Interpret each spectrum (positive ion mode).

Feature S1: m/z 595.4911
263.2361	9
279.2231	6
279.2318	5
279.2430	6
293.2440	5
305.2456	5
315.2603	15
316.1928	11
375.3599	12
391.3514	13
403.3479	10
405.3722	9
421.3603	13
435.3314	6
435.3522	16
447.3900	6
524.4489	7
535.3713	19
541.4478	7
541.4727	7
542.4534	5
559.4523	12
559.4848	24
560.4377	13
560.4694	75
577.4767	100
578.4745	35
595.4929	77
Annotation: The ion is C36H67O6+. This scan alone may not settle the call. It comes off at 2.5 min.

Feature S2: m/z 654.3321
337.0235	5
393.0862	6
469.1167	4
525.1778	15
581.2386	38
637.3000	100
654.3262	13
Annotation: Ion formula probably C33H54NO8P2+. It comes off at 2.7 min.

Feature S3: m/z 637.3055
337.0236	6
393.0858	6	C15H23O8P2+
469.1180	3	C21H27O8P2+ (C12H24 lost)
525.1804	18	C25H35O8P2+ (C8H16 lost)
581.2418	60	C29H43O8P2+ (C4H8 lost)
637.3034	100	precursor
Annotation: Ion formula probably C33H51O8P2+. Another ion of the same compound would help confirm this. Confidence 0.75. It comes off at 2.8 min.

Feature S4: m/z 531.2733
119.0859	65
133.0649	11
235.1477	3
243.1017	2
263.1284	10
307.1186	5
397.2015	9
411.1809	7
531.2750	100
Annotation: By mass alone: 119.0859 C9H11+. Ranked ion formulas (unconfirmed): C33H39O6+ (score 0.24, explains 100%). It comes off at 2.8 min.

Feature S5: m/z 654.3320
393.0870	3
525.1804	11	C25H35O8P2+ (C8H19N lost)
581.2428	41	C29H43O8P2+ (C4H11N lost)
637.3038	100	C33H51O8P2+ (NH3 lost)
654.3302	17	precursor
Annotation: [M+NH4]+ of C33H50O8P2; best candidate, uncertain: CC(C)(C)c1ccc(OP2(=O)OCC3(CO2)COP(=O)(Oc2ccc(C(C)(C)C)cc2C(C)(C)C)OC3)c(C(C)(C)C)c1. This scan alone may not settle the call. Confidence 0.56. It comes off at 2.9 min.
Chance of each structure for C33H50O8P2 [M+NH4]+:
- CC(C)(C)c1ccc(OP2(=O)OCC3(CO2)COP(=O)(Oc2ccc(C(C)(C)C)cc2C(C)(C)C)OC3)c(C(C)(C)C)c1 (56%)
- something else (44%)

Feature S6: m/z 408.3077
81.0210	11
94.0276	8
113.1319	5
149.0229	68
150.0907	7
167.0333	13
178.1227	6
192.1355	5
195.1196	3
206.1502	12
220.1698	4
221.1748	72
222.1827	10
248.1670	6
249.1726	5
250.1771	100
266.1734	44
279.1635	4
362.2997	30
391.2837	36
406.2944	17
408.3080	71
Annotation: Losses from the precursor: NH3 to 391.2837. By mass alone: 113.1319 C8H17+. Ranked ion formulas (unconfirmed): C22H43NNaO4+ (score 0.12, explains 85%). It comes off at 3.0 min.

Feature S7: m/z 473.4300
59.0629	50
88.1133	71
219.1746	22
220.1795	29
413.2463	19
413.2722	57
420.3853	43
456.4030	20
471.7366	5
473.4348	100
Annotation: Losses from the precursor: NH3 to 456.4030. By mass alone: 88.1133 C5H14N+. It comes off at 3.1 min.

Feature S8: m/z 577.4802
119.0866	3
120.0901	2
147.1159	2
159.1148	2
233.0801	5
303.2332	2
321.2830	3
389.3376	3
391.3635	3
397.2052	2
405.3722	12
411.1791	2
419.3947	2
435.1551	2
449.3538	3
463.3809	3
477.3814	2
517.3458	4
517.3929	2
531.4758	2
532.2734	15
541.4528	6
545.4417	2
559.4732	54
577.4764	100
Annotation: Losses from the precursor: H2O to 559.4732. By mass alone: 119.0866 C9H11+. It comes off at 3.1 min.

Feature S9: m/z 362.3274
57.0719	5
71.0865	4	C5H11+
95.0855	3
253.2525	25	C17H33O+ (C3H11NO3 lost)
271.2627	6	C17H35O2+ (C3H9NO2 lost)
327.2896	100	C20H39O3+ (H2O + NH3 lost)
345.2996	59	C20H41O4+ (NH3 lost)
362.3249	8	precursor
Annotation: Probably MG 17:0, C20H40O4, as [M+NH4]+. Confidence 0.83. It comes off at 3.1 min.

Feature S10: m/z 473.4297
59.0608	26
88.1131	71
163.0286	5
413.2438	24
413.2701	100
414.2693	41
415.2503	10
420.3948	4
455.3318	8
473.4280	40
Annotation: By mass alone: 88.1131 C5H14N+, 59.0608 C2H7N2+. It comes off at 3.3 min.

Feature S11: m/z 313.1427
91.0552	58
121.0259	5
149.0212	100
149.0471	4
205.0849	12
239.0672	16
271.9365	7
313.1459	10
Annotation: Ion formula probably C19H21O4+. This spectrum alone may not be enough to confirm it. Much of the strong signal is not assigned to this ion. It comes off at 3.4 min.

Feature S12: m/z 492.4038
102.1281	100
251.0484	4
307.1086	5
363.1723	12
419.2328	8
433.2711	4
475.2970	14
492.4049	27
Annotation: By mass alone: 102.1281 C6H16N+. Ranked ion formulas (unconfirmed): C30H54NO4+ (score 0.36, explains 42%). It comes off at 3.8 min.

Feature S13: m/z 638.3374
215.1433	4	C15H19O+
223.0516	8	C11H12O3P+
271.2056	10	C19H27O+
279.1144	11	C15H20O3P+
335.1774	16
397.0605	4	C17H19O7P2+
453.1216	16	C21H27O7P2+ (C12H27N lost)
509.1822	36	C25H35O7P2+ (C8H19N lost)
565.2451	42	C29H43O7P2+ (C4H11N lost)
621.3063	100	C33H51O7P2+ (NH3 lost)
638.3331	12	precursor
Annotation: Ion formula probably C33H54NO7P2+. Confidence 0.59. It comes off at 4.8 min.
Chance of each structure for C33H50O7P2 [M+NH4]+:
- CC(C)(C)c1ccc(OP2OCC3(CO2)COP(=O)(Oc2ccc(C(C)(C)C)cc2C(C)(C)C)OC3)c(C(C)(C)C)c1 (39%)
- something else (61%)

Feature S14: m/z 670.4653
119.0855	24	C9H11+
135.0808	3
239.2411	8
385.2963	58	C22H41O5+
501.3576	25	C31H49O5+ (C9H15NO2 lost)
519.3677	85	C31H51O6+ (C9H13NO lost)
653.4381	100	C40H61O7+ (NH3 lost)
670.4692	72	precursor
Annotation: Ion formula probably C40H64NO7+. Confidence 0.62. It comes off at 5.1 min.

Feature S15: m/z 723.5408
540.4737	21
664.4650	31	C36H68NNaO6P+ (C3H9N lost)
723.5361	100	precursor
Annotation: Tentatively the lipid SM 34:2;O2 (C39H77N2O6P, [M+Na]+). Confidence 0.56. It comes off at 5.4 min.

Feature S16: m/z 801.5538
203.1430	4	C14H19O+
219.1738	100	C15H23O+
728.4613	4
784.5241	22	C48H70N3O6+ (NH3 lost)
801.5475	61	precursor
Annotation: [M+NH4]+ of C48H69N3O6; best candidate, uncertain: Irganox 3114, CC(C)(C)c1cc(Cn2c(=O)n(Cc3cc(C(C)(C)C)c(O)c(C(C)(C)C)c3)c(=O)n(Cc3cc(C(C)(C)C)c(O)c(C(C)(C)C)c3)c2=O)cc(C(C)(C)C)c1O. Class: Benzene and substituted derivatives. Confidence 0.65. It comes off at 5.8 min.
Chance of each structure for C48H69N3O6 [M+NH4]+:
- Irganox 3114, CC(C)(C)c1cc(Cn2c(=O)n(Cc3cc(C(C)(C)C)c(O)c(C(C)(C)C)c3)c(=O)n(Cc3cc(C(C)(C)C)c(O)c(C(C)(C)C)c3)c2=O)cc(C(C)(C)C)c1O (65%)
- something else (35%)

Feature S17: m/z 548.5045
107.0497	20	C7H7O+
149.0596	58	C9H9O2+
163.1118	9	C11H15O+
167.0701	32	C9H11O3+
205.1216	5	C13H17O2+
219.1743	5	C15H23O+
419.3510	93	C27H47O3+ (C8H19N lost)
475.4125	100	C31H55O3+ (C4H11N lost)
531.4761	17	C35H63O3+ (NH3 lost)
548.5020	61	precursor
Annotation: Likely Irganox 1076, CCCCCCCCCCCCCCCCCCOC(=O)CCc1cc(C(C)(C)C)c(O)c(C(C)(C)C)c1 or a close isomer (C35H62O3, [M+NH4]+). Class: Fatty Acyls. Confidence 0.87. It comes off at 8.1 min.
Chance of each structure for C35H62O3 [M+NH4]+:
- Irganox 1076, CCCCCCCCCCCCCCCCCCOC(=O)CCc1cc(C(C)(C)C)c(O)c(C(C)(C)C)c1 (50%)
- octadecyl 3-(2,3-ditert-butyl-4-hydroxyphenyl)propanoate, CCCCCCCCCCCCCCCCCCOC(=O)CCc1ccc(O)c(C(C)(C)C)c1C(C)(C)C (3%)
- something else (47%)

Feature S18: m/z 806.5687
184.0739	17	C5H15NO4P+
547.4656	1
586.6012	1
618.5954	1	C44H76N+ (C2H5O8P lost)
623.5110	4
747.4428	1
747.4941	6	C43H72O8P+ (C3H9N lost)
748.6188	5
750.5715	1
764.5872	2
765.5709	1
771.6503	2
787.6701	3
788.5959	1
788.6439	2
788.6946	1
789.6546	1
801.6432	1
801.6772	1
802.7039	2
806.5663	100	precursor
Annotation: Probably PC 38:6, C46H80NO8P, as [M+H]+. Confidence 0.80. It comes off at 8.4 min.

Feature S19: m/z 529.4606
57.0726	2
147.0440	16	C9H7O2+
165.0536	28	C9H9O3+
203.1049	14
221.1177	33	C13H17O3+
259.1680	41	C17H23O2+
277.1780	5	C17H25O3+
469.3090	4
473.3930	14
527.7693	2
529.4580	100	precursor
Annotation: Tentatively CCCCCCCCCCCCCCCCCCOC(=O)C=Cc1cc(C(C)(C)C)c(O)c(C(C)(C)C)c1 or a related isomer (C35H60O3, [M+H]+). Class: Fatty Acyls. Confidence 0.69. It comes off at 8.5 min.
Chance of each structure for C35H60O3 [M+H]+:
- CCCCCCCCCCCCCCCCCCOC(=O)C=Cc1cc(C(C)(C)C)c(O)c(C(C)(C)C)c1 (69%)
- something else (31%)

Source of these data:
Run type: pooled QC
Method: positive mode
Title: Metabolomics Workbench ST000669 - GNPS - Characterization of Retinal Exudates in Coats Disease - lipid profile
